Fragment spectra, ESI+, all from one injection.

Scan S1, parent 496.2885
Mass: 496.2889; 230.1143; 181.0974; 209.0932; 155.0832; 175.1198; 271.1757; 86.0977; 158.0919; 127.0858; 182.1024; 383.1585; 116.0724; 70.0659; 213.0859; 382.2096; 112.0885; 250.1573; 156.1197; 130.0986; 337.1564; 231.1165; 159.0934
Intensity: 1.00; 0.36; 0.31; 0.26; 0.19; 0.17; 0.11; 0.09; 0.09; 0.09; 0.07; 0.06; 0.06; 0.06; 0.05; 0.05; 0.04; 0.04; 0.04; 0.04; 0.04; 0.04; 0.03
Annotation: Ion C22H38N7O6+, likely [M+H]+ of C22H37N7O6; structure open. Class: Polypeptides. A better scan would help confirm this. Retention time: 3.0 min.

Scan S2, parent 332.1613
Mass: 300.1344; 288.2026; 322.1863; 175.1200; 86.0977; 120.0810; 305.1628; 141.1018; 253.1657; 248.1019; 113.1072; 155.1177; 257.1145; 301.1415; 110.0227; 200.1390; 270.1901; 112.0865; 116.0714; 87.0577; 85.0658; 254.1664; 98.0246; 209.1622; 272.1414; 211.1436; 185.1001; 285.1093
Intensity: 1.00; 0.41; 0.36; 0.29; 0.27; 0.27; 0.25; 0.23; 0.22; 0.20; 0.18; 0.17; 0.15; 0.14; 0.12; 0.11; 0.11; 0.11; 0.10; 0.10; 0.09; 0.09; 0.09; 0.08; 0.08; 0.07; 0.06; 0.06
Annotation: Mass differences fit CH4O to 300.1344. By mass alone: 120.0810 C8H10N+, 116.0714 C5H10NO2+, 113.1072 C6H13N2+, 112.0865 C5H10N3+. Often a marker: 120.0810 (phenylalanine immonium); isomers are possible. Retention time: 4.1 min.

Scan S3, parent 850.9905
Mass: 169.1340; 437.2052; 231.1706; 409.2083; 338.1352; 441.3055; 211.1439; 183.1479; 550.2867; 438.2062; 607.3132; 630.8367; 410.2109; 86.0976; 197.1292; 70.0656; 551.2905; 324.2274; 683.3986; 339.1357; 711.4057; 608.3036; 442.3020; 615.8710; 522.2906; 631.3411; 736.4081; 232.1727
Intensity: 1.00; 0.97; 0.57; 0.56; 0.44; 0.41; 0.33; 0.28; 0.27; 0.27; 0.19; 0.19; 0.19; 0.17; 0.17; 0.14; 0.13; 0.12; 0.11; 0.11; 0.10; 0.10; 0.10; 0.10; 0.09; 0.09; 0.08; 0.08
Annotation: By mass alone: 169.1340 C9H17N2O+, 70.0656 C4H8N+. Retention time: 5.2 min.

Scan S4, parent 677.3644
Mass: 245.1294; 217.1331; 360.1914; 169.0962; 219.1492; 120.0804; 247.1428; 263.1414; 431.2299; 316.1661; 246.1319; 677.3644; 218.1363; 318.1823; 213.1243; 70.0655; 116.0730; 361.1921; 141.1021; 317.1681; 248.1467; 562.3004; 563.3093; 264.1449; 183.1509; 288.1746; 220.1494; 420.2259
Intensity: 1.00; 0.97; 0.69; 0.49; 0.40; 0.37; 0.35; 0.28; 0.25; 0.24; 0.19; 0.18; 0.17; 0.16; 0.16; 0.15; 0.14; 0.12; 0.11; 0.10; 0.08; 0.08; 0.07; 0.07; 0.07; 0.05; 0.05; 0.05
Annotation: Likely CC(NC(=O)C(NC(=O)C(N)Cc1ccccc1)C(C)C)C(=O)N1CCCC1C(=O)NC(Cc1ccccc1)C(=O)N1CCCC1C(=O)O or a close isomer (C36H48N6O7, [M+H]+). Class: Polypeptides. Retention time: 4.4 min.
Ranked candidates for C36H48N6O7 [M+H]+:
- CC(NC(=O)C(NC(=O)C(N)Cc1ccccc1)C(C)C)C(=O)N1CCCC1C(=O)NC(Cc1ccccc1)C(=O)N1CCCC1C(=O)O, p=76%
- none of these, p=24%

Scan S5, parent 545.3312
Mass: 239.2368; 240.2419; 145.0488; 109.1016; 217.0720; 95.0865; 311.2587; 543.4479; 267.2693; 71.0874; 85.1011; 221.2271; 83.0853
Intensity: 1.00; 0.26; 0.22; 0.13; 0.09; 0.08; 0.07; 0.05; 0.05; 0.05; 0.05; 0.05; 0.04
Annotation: Ion formula probably C28H49O10+. Retention time: 9.6 min.
Ranked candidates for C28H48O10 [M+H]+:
- CCCCCCCCCCCCCCCC(=O)OC(C)C(=O)OC(C)C(=O)OC(C)C(=O)OC(C)C(=O)O (in silico), p=13%
- none of these, p=87%

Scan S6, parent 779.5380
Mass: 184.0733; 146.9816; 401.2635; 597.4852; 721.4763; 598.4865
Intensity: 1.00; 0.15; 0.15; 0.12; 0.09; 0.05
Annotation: Tentatively the lipid PC 36:6 (C44H76NO8P, [M+H]+). What was isolated is the M+1 isotope of that ion. Retention time: 9.8 min.

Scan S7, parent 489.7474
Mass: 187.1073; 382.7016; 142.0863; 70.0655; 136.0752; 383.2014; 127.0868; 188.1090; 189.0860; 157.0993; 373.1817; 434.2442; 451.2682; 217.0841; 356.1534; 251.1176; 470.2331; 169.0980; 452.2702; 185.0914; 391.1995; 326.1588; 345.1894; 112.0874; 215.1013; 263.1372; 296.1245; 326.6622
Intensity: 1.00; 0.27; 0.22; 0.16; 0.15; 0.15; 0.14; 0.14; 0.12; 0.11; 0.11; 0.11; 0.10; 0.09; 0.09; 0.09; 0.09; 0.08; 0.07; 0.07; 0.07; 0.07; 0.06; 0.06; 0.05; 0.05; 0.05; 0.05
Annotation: By mass alone: 142.0863 C7H12NO2+, 127.0868 C6H11N2O+, 70.0655 C4H8N+. Often a marker: 70.0655 (proline immonium); isomers are possible. Retention time: 3.7 min.

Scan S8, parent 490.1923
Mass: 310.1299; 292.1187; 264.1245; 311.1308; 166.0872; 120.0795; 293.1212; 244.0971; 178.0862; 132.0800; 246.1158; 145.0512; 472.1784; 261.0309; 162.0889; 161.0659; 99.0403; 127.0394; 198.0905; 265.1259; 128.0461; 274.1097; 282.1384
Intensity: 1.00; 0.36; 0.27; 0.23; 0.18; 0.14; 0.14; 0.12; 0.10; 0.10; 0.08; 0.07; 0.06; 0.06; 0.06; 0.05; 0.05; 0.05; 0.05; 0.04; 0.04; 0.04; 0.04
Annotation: Mass differences fit C6H12O6 to 310.1299, C12H20O10 to 166.0872. Retention time: 0.7 min.

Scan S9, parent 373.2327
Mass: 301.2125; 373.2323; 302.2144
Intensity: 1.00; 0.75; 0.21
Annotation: Formula candidates: C18H33N2O6+ (score 0.16, explains 61%). Retention time: 9.2 min.

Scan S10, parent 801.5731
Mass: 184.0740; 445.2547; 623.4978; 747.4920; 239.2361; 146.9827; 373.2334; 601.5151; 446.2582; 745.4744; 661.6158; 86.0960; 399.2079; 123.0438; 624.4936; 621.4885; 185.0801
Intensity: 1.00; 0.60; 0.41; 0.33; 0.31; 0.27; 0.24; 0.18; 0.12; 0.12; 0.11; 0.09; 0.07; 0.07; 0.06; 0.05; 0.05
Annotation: Ion C43H82N2O9P+, likely [M+NH4]+ of C43H78NO9P; structure open. Retention time: 9.4 min.

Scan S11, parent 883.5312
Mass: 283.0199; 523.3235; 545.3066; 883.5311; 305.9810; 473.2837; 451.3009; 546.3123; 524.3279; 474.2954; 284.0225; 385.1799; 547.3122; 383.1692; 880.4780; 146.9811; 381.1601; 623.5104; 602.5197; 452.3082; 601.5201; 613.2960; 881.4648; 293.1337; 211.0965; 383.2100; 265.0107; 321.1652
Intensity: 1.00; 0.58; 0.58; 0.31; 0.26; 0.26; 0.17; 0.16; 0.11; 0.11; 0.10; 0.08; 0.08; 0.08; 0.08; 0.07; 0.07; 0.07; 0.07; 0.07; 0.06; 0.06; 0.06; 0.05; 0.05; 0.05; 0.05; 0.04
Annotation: Probably PI 36:3, C45H81O13P, as [M+Na]+. Retention time: 9.9 min.

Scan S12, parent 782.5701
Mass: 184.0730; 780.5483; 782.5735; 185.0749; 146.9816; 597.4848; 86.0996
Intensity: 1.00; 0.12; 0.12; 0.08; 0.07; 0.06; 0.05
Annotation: Ion formula probably C44H81NO8P+. Retention time: 7.9 min.

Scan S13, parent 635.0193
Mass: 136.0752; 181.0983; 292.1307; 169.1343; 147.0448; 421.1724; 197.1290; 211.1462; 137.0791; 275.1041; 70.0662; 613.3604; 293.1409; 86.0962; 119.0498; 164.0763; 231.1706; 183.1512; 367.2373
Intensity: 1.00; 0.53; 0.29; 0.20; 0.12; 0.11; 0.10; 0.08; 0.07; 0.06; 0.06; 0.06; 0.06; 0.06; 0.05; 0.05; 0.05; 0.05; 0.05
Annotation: By mass alone: 169.1343 C9H17N2O+, 86.0962 C5H12N+. Retention time: 5.0 min.

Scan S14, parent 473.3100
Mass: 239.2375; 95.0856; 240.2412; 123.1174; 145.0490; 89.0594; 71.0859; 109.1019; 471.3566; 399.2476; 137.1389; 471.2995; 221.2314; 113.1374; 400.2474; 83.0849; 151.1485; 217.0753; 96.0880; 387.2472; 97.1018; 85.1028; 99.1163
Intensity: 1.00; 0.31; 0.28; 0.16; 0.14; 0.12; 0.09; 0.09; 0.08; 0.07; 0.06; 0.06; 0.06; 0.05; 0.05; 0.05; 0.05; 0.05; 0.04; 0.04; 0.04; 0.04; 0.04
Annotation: By mass alone: 123.1174 C9H15+, 109.1019 C8H13+, 95.0856 C7H11+, 89.0594 C4H9O2+, 71.0859 C5H11+. Formula candidates: C25H45O8+ (score 0.37, explains 60%). Retention time: 9.5 min.

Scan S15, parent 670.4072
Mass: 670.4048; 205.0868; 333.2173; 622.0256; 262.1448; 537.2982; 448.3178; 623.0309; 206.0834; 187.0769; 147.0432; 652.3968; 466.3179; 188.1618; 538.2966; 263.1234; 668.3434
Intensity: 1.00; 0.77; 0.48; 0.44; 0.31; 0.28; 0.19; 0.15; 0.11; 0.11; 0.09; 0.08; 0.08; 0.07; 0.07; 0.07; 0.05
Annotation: Mass differences fit H2O to 652.3968. Ion formula probably C37H56N3O8+. Retention time: 4.5 min.

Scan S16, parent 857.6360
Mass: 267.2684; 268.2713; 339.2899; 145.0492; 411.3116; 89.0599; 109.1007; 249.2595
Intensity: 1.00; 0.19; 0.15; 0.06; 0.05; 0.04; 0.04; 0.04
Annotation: Ion formula probably C48H89O12+. Retention time: 9.9 min.
Ranked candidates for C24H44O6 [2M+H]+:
- Stearolac, CCCCCCCCCCCCCCCCCC(=O)OC(C)C(=O)OC(C)C(=O)O, p=30%
- 2-(2-hydroxypropanoyloxy)propanoyl octadecanoate, CCCCCCCCCCCCCCCCCC(=O)OC(=O)C(C)OC(=O)C(C)O, p=9%
- 2-[2-(16-methylheptadecanoyloxy)propanoyloxy]propanoic acid, CC(C)CCCCCCCCCCCCCCC(=O)OC(C)C(=O)OC(C)C(=O)O, p=5%
- none of these, p=56%

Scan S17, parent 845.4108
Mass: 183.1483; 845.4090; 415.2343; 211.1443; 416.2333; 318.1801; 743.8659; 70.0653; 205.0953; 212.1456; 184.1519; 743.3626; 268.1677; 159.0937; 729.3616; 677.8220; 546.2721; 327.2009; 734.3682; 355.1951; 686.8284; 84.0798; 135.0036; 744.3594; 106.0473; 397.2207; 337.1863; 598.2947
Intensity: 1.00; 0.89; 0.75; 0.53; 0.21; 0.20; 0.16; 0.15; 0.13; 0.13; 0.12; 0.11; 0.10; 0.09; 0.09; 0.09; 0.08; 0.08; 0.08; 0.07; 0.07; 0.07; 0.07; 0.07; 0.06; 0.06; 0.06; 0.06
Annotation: By mass alone: 70.0653 C4H8N+. Often a marker: 70.0653 (proline immonium); isomers are possible. Retention time: 4.3 min.

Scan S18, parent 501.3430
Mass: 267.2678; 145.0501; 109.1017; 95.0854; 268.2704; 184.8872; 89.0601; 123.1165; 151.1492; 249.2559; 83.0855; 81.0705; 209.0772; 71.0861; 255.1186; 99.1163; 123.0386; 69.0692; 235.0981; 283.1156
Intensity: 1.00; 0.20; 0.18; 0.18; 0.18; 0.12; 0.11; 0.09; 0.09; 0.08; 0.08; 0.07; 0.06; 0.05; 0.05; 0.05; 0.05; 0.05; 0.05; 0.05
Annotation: Ion formula probably C27H49O8+. Retention time: 10.0 min.
Ranked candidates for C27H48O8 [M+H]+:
- CC(C)CCCCCCCCCCCCCCC(=O)OC(C)C(=O)OC(C)C(=O)OC(C)C(=O)O, p=13%
- CCCCCCCCCCCCCCCCCC(=O)OC(C)C(=O)OC(C)C(=O)OC(C)C(=O)O, p=12%
- none of these, p=75%

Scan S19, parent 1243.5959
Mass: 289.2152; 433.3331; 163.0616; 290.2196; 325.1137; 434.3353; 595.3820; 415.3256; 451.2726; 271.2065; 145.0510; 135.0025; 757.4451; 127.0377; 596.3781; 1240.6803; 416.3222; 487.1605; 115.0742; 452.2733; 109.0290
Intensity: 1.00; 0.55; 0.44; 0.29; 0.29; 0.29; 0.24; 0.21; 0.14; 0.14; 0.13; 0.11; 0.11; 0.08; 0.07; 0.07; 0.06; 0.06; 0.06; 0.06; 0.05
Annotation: By mass alone: 145.0510 C7H5N4+, 109.0290 C6H5O2+. Retention time: 4.3 min.

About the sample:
Source given for the study: food metagenome
Acquired on: maXis
Study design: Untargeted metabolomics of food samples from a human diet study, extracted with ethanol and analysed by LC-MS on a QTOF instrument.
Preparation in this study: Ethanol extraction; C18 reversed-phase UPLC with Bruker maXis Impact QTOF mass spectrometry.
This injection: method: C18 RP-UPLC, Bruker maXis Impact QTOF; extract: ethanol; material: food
Title: ONR - Human Diet - QTOF
MassIVE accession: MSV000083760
